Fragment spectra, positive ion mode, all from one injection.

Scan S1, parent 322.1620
strong (>30%): 322.162 [C15H25NNaO5+ precursor]
medium (5-30%): 303.206 256.092 249.129 248.125 [C12H19NNaO3+ (loss of C3H6O2)] 180.102 [C10H14NO2+] 168.102 [C9H14NO2+] 148.076 [C9H10NO+] 108.081 [C7H10N+] 91.889
weak (<5%): 304.153 [C15H23NNaO4+ (loss of H2O)] 278.136 [C13H21NNaO4+ (loss of C2H4O)] 166.086 [C9H12NO2+] 150.092 [C9H12NO+] 137.096 [C9H13O+] 135.081 [C9H11O+] 113.060 [C6H9O2+] 107.086 [C8H11+]
Annotation: Ion formula probably C15H25NNaO5+. This ion alone may not settle the call. RT = 3.2 min

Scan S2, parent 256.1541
strong (>30%): 241.144 149.060 95.085 [C7H11+]
medium (5-30%): 239.128 [C13H19O4+ (loss of NH3)] 238.144 [C13H20NO3+ (loss of H2O)] 223.133 183.102 [C10H15O3+ (loss of C3H7NO)] 181.122 [C11H17O2+ (loss of C2H5NO2)] 179.107 [C11H15O2+ (loss of C2H7NO2)] 163.112 [C11H15O+ (loss of C2H7NO3)] 150.063 133.101 [C10H13+] 129.055 [C6H9O3+] 121.101 [C9H13+] 119.086 [C9H11+] 105.034 [C7H5O+] 101.060 [C5H9O2+] 74.097
Annotation: Ion formula probably C13H22NO4+. Likely class: Benzene and substituted derivatives. RT = 3.2 min

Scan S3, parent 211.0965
strong (>30%): 149.060 [C9H9O2+ (piece *CCOC(=O)c1ccccc1)] 105.034 [C7H5O+ benzoyl]
medium (5-30%): 150.063
weak (<5%): 106.037
Annotation: Likely 2-(2-Hydroxyethoxy)ethyl benzoate, O=C(OCCOCCO)c1ccccc1 (C11H14O4, [M+H]+). Likely class: Benzene and substituted derivatives. RT = 3.2 min.
Chance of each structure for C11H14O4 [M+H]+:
  76% 2-(2-Hydroxyethoxy)ethyl benzoate, O=C(OCCOCCO)c1ccccc1
  24% not listed

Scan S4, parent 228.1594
strong (>30%): 154.123 [C9H16NO+ (loss of C3H6O2)] 149.060
medium (5-30%): 155.126 150.063 105.034 [C7H5O+]
weak (<5%): 210.149 [C12H20NO2+ (loss of H2O)]
Annotation: Ion C12H22NO3+, likely [M+H]+ of C12H21NO3; structure open. RT = 3.2 min.
Chance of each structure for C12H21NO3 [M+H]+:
  41% 2-[1-[(propanoylamino)methyl]cyclohexyl]acetic acid, CCC(=O)NCC1(CC(=O)O)CCCCC1
  59% not listed

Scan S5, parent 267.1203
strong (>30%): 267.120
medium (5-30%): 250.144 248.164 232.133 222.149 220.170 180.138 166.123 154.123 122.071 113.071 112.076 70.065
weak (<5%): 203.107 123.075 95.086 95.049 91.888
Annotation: Small ions: 122.071 C6H8N3+, 113.071 C5H9N2O+, 112.076 C6H10NO+, 95.086 C7H11+, 95.049 C6H7O+, 70.065 C4H8N+. Possible markers: 70.065 (proline immonium). RT = 3.2 min

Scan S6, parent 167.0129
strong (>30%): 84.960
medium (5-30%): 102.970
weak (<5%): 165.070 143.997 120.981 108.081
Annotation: Reads as inorganic or metal-containing ion. RT = 3.3 min

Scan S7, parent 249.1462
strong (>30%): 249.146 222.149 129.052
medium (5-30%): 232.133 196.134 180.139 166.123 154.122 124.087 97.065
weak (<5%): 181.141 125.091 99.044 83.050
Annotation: Composition C13H22NaO3+; not identified further. This ion alone may not settle the call. RT = 3.3 min

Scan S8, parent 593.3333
strong (>30%): 345.179 344.173 [C19H24N2O4+•] 343.165 [C19H23N2O4+]
medium (5-30%): 593.333 [C33H45N4O6+ precursor] 470.264 [C26H36N3O5+] 468.249 [C26H34N3O5+] 285.160 [C17H21N2O2+] 126.092 [C7H12NO+]
weak (<5%): 271.144 [C16H19N2O2+] 180.102 [C10H14NO2+] 166.086 [C9H12NO2+]
Annotation: Ion C33H45N4O6+, likely [M+H]+ of C33H44N4O6; structure open. Likely class: Tetrapyrroles and derivatives. RT = 3.4 min.
Chance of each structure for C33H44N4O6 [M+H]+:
  16% CCC1=C(C)C(Cc2[nH]c(C=C3N=C(CC4NC(=O)C(C)C4CC)C(C)=C3CCC(=O)O)c(CCC(=O)O)c2C)NC1=O (in silico)
  84% not listed

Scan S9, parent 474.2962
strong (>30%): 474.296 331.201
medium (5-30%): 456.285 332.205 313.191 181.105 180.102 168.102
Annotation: Tentative formulas, best first: C26H40N3O5+ (69% of fragment height). The first would be C26H39N3O5 as [M+H]+. If C26H40N3O5+: peaks explained: 456.285 C26H38N3O4+, 331.201 C19H27N2O3+, 313.191 C19H25N2O2+, 180.102 C10H14NO2+, 168.102 C9H14NO2+. RT = 3.4 min

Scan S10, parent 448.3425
strong (>30%): 431.334 430.331 [C27H44NO3+ (loss of H2O)]
medium (5-30%): 432.338 128.071 [C6H10NO2+]
weak (<5%): 338.350 213.228 140.068 115.010 100.076 [C5H10NO+] 99.044 [C5H7O2+]
Annotation: Composition C27H46NO4+; not identified further. A better scan would help confirm this. RT = 3.4 min

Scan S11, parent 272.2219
strong (>30%): 127.076 [C7H11O2+]
medium (5-30%): 239.164 237.148 232.131 219.138 209.154 [C13H21O2+ (loss of C2H9NO)] 169.086 151.112 135.081 [C9H11O+] 133.101 [C10H13+] 126.128 [C8H16N+] 123.081 [C8H11O+] 99.044 [C5H7O2+] 95.086 [C7H11+] 90.977 86.096 [C5H12N+] 84.960 83.049 [C5H7O+]
Annotation: Ion formula probably C15H30NO3+. RT = 3.4 min

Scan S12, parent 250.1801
strong (>30%): 250.180 [C15H24NO2+ precursor] 97.065 [C6H9O+]
medium (5-30%): 232.134 210.149 [C12H20NO2+ (loss of C3H4)] 204.139 [C13H18NO+ (loss of C2H6O)] 166.123 [C10H16NO+ (loss of C5H8O)] 154.122 [C9H16NO+ (loss of C6H8O)] 98.068 98.060 [C5H8NO+]
weak (<5%): 100.112 [C6H14N+]
Annotation: Ion formula probably C15H24NO2+. A better scan would help confirm this. RT = 3.4 min

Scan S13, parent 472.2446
strong (>30%): 180.102 [C10H14NO2+]
medium (5-30%): 347.160 [C18H23N2O5+] 303.170 [C17H23N2O3+] 181.105 168.065 [C8H10NO3+] 126.128 [C8H16N+]
weak (<5%): 348.164
Annotation: Ion C25H34N3O6+, likely [M+H]+ of C25H33N3O6; structure open. A better scan would help confirm this. RT = 3.4 min

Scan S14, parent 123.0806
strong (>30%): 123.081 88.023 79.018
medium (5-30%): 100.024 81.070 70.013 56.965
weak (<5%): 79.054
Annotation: Ion C8H11O+, likely [M+H]+ of C8H10O; structure open. RT = 3.4 min

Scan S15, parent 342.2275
strong (>30%): 342.227 [C18H32NO5+ precursor] 228.123 [C11H18NO4+] 210.113 [C11H16NO3+] 182.118 [C10H16NO2+] 180.138 [C11H18NO+]
medium (5-30%): 229.126 211.116 183.121 181.142 154.123 [C9H16NO+]
Annotation: Ion C18H32NO5+, likely [M+H]+ of C18H31NO5; structure open. Likely class: Carboxylic acids and derivatives. RT = 3.5 min

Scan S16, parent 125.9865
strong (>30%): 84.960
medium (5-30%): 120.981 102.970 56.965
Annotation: Reads as calcium adduct ion (CaC3H4NO2+). RT = 3.5 min

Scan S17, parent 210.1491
strong (>30%): 210.149 [C12H20NO2+ precursor]
medium (5-30%): 149.060 105.034 [C7H5O+]
weak (<5%): 192.139 [C12H18NO+ (loss of H2O)] 168.138 [C10H18NO+ (loss of C2H2O)] 151.112 [C10H15O+ (loss of C2H5NO)] 150.063 147.117 [C11H15+ (loss of CH5NO2)] 146.030 137.096 [C9H13O+ (loss of C3H7NO)] 133.101 [C10H13+ (loss of C2H7NO2)] 119.086 [C9H11+ (loss of C3H9NO2)] 109.101 [C8H13+] 95.085 [C7H11+] 85.065 [C5H9O+] 81.070 [C6H9+] 80.948 55.018 [C3H3O+]
Annotation: Ion formula probably C12H20NO2+. RT = 3.5 min

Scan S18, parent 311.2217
strong (>30%): 293.211 [C18H29O3+ (loss of H2O)] 211.169 [C13H23O2+] 193.159 [C13H21O+] 189.127 175.148 [C13H19+] 156.077 155.107 [C9H15O2+] 154.123 141.091 [C8H13O2+] 135.117 [C10H15+] 133.101 [C10H13+] 127.112 [C8H15O+] 125.096 [C8H13O+] 123.081 [C8H11O+] 109.101 [C8H13+] 107.086 [C8H11+] 105.070 [C8H9+] 99.044 [C5H7O2+]
Annotation: Composition C18H31O4+; not identified further. RT = 3.5 min

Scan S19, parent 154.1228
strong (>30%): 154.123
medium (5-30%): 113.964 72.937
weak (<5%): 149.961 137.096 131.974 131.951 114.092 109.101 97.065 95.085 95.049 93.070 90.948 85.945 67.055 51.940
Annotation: Reads as inorganic or metal-containing ion. RT = 3.5 min

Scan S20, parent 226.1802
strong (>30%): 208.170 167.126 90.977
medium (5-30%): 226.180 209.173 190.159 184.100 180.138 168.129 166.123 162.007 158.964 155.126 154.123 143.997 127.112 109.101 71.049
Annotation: Composition C13H24NO2+; not identified further. A better scan would help confirm this. Much of the strong signal is not assigned to this ion. RT = 3.5 min

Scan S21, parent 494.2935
strong (>30%): 414.336 [C27H44NO2+ (loss of SO3)]
medium (5-30%): 494.293 [C27H44NO5S+ precursor] 415.340 397.329 396.326 [C27H42NO+ (loss of H2O4S)]
Annotation: Ion C27H44NO5S+, likely [M+H]+ of C27H43NO5S; structure open. RT = 3.5 min

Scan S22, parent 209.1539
strong (>30%): 163.112 [C11H15O+ (loss of C2H6O)] 149.060 145.101 [C11H13+ (loss of C2H8O2)] 135.117 [C10H15+ (loss of C3H6O2)] 107.086 [C8H11+] 105.034 [C7H5O+] 95.085 [C7H11+] 93.070 [C7H9+]
medium (5-30%): 151.112 [C10H15O+ (loss of C3H6O)] 135.081 [C9H11O+ (loss of C4H10O)] 133.101 [C10H13+ (loss of C3H8O2)] 121.101 [C9H13+ (loss of C4H8O2)] 119.086 [C9H11+ (loss of C4H10O2)] 105.070 [C8H9+] 99.044 [C5H7O2+] 81.070 [C6H9+] 79.054 [C6H7+] 71.049 [C4H7O+]
Annotation: Ion C13H21O2+, likely [M+H]+ of C13H20O2; structure open. RT = 3.5 min.
Chance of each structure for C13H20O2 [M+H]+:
  12% CC(=O)C=CC12OC1(C)CCCC2(C)C
  6% CC1=CC(=O)CC(C)(C)C1C=CC(C)O
  82% not listed

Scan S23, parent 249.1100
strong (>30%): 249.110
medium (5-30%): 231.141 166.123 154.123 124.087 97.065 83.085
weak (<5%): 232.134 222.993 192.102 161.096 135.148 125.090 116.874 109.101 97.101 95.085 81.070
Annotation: Composition C12H18NaO4+; not identified further. A better scan would help confirm this. RT = 3.5 min

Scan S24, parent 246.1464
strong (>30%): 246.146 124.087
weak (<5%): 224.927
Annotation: Composition C13H21NNaO2+; not identified further. This ion alone may not settle the call. RT = 3.5 min

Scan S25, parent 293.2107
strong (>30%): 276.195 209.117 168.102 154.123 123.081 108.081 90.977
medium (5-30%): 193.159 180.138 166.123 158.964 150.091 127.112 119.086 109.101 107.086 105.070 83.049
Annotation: Composition C18H29O3+; not identified further. A better scan would help confirm this. Much of the strong signal is not assigned to this ion. RT = 3.6 min

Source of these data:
Sample origin: Homo sapiens
Mass spectrometer: Q Exactive
Clinical group: schizophrenia
Method: positive mode, Q Exactive
Material: stool
Data set: Schizophrenia and aging study
Tags: Metabolomics, Stool, LC/MS
MassIVE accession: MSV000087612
